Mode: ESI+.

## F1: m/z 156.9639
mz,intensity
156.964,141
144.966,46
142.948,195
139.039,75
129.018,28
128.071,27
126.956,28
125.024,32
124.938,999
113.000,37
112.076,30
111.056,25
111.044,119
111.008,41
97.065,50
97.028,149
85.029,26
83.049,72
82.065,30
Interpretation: Losses from the precursor: CH4O to 124.938. No confident formula. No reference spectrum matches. Retention time: 5.5 min.

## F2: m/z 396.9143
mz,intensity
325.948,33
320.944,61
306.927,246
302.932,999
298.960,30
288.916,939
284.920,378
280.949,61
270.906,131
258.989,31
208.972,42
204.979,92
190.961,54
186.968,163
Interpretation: Reads as inorganic or metal-containing ion. Retention time: 5.5 min.

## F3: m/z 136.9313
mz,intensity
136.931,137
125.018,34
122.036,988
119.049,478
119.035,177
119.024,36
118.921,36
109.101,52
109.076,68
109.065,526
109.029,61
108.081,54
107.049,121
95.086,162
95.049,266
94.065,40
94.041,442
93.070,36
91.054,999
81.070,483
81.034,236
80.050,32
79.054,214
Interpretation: No confident formula. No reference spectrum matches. Retention time: 5.5 min.

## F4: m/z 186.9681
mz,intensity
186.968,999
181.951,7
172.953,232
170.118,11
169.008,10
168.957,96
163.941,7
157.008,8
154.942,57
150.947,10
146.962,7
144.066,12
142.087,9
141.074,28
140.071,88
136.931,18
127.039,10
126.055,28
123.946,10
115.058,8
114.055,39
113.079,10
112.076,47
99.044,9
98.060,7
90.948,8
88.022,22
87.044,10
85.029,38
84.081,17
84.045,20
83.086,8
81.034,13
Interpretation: Likely iron adduct ion: FeC3H5N3O3+. Retention time: 5.5 min.

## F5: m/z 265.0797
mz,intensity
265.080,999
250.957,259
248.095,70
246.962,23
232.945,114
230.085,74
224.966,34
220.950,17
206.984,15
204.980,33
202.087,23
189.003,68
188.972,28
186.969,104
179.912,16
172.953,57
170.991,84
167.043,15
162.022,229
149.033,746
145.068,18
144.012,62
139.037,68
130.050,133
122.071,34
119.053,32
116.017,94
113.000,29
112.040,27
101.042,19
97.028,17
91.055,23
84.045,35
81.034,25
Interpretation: C10H14N2NaO5+; most likely C10H14N2O5 as [M+Na]+. No structure assigned. Retention time: 5.5 min.

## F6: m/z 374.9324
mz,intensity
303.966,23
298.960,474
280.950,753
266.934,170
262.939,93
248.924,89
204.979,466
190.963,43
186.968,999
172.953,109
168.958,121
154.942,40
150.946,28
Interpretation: Reads as inorganic or metal-containing ion. Retention time: 5.5 min.

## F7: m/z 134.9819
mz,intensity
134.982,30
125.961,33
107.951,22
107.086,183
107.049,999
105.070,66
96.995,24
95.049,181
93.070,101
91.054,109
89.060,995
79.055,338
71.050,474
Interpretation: Ion formula probably CH5NaO4P+. This ion alone may not settle the call. Much of the strong signal is not assigned to this ion. Retention time: 5.5 min.

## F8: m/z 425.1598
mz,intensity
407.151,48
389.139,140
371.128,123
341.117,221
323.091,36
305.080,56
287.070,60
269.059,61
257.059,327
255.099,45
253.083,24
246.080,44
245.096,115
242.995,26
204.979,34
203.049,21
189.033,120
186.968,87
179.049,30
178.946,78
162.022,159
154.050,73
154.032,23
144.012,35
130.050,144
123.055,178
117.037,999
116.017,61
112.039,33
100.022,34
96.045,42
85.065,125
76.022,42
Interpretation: Losses from the precursor: 2 H2O to 389.139, 3 H2O to 371.128, C6H12O6 to 245.096. Low-mass fragments fit 154.050 C7H8NO3+, 130.050 C5H8NO3+, 123.055 C6H7N2O+, 85.065 C5H9O+. Ranked ion formulas (unconfirmed): C17H25N6O5S+ (score 0.23, explains 96%). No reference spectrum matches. Retention time: 5.5 min.

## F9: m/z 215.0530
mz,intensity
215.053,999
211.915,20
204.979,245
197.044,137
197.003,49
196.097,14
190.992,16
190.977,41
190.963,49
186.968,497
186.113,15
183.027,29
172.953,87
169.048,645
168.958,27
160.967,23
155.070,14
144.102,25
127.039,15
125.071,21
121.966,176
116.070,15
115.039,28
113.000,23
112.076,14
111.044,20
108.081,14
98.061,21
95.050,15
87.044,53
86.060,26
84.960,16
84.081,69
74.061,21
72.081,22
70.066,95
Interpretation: Losses from the precursor: H2O to 197.044, CH2O2 to 169.048. Low-mass fragments fit 87.044 C4H7O2+. No confident formula. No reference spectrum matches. Retention time: 5.5 min.

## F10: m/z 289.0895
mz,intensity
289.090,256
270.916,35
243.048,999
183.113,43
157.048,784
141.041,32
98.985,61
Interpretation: C10H18NaO8+; most likely C10H18O8 as [M+Na]+. No structure assigned. Likely class: Organooxygen compounds. Retention time: 5.6 min.
Annotated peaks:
  157.048: C5H10NaO4+ (loss of C5H8O4)
  243.048: C8H12NaO7+ (loss of C2H6O)
  289.090: C10H18NaO8+ precursor

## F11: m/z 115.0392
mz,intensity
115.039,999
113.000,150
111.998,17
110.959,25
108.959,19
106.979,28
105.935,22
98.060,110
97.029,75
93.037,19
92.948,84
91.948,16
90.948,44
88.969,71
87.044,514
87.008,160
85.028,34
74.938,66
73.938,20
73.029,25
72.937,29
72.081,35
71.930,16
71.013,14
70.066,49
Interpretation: C5H7O3+; most likely C5H6O3 as [M+H]+. No structure assigned. A better scan would help confirm this. Retention time: 5.6 min.
Candidates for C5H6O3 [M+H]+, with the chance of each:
  0.14 CC1=C(O)C(=O)CO1
  0.07 2,3-dihydro-1,4-dioxepin-5-one, O=C1C=COCCO1
  0.04 oxane-2,4-dione, O=C1CCOC(=O)C1
  0.75 not listed
Annotated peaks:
  73.029: C3H5O2+ (loss of C2H2O)
  85.028: C4H5O2+ (loss of CH2O)
  87.008: C3H3O3+ (loss of C2H4)
  87.044: C4H7O2+ (loss of CO)
  97.029: C5H5O2+ (loss of H2O)
  115.039: C5H7O3+ precursor

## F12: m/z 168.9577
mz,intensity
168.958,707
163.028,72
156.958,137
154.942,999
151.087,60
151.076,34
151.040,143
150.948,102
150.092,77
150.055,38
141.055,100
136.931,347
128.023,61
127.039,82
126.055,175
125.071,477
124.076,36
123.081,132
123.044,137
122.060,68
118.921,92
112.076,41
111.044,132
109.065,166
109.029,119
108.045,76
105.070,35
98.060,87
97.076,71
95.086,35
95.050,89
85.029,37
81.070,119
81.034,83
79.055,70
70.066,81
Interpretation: Reads as metal adduct ion. Retention time: 5.7 min.

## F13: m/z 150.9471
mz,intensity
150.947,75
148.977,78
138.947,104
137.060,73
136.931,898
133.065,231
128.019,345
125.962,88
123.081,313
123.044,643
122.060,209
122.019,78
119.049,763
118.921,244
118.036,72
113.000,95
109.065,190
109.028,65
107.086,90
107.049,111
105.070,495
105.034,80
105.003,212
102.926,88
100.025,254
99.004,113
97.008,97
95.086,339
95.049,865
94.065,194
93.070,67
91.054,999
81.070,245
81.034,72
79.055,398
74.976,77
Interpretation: Losses from the precursor: CH4O to 118.921. No confident formula. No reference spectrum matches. Retention time: 5.7 min.

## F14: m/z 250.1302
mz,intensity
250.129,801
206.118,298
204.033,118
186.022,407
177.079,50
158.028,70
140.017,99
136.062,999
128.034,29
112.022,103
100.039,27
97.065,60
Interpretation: Low-mass fragments fit 136.062 C5H6N5+, 97.065 C6H9O+. Possible markers: 136.062 (protonated adenine). No confident formula. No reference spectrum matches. Retention time: 5.7 min.

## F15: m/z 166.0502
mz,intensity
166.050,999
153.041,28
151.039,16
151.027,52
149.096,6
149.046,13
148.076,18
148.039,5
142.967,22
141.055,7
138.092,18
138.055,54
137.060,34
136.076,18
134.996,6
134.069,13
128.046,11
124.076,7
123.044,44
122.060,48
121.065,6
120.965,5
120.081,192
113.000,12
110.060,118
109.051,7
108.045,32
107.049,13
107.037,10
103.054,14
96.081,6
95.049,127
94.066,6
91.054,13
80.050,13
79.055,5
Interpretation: C8H8NO3+; most likely C8H7NO3 as [M+H]+. No structure assigned. Retention time: 5.7 min.
Candidates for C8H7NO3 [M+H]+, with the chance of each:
  0.45 Coixol, COc1ccc2nc(O)oc2c1
  0.11 5-methoxy-3H-1,3-benzoxazol-2-one, COc1ccc2oc(=O)[nH]c2c1
  0.44 not listed
Annotated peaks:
  80.050: C5H6N+ (loss of C3H2O3)
  91.054: C7H7+ (loss of CHNO3)
  95.049: C6H7O+ (loss of C2HNO2)
  107.049: C7H7O+ (loss of CHNO2)
  108.045: C6H6NO+ (loss of C2H2O2)
  110.060: C6H8NO+ (loss of C2O2)
  122.060: C7H8NO+ (loss of CO2)
  123.044: C7H7O2+ (loss of HNCO)
  138.055: C7H8NO2+ (loss of CO)
  151.027: C7H5NO3+•
  166.050: C8H8NO3+ precursor

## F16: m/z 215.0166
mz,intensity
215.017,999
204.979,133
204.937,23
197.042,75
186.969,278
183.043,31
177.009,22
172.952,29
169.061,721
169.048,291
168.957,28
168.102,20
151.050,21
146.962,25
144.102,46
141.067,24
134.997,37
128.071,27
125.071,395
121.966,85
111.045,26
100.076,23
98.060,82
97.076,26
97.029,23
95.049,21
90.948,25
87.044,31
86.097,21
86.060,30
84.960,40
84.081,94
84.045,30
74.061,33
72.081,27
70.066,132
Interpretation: No confident formula. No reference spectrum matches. Retention time: 5.7 min.

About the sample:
Source given for the study: Solanum lycopersicum
Mass spectrometer: Q Exactive
Study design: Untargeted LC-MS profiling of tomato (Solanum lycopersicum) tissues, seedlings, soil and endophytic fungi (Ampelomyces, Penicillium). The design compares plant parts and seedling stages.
Extract: methanol-water (1:1)
Material: soil
Method: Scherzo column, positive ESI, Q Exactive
Dataset: Tomato Endophyte Positive Mode
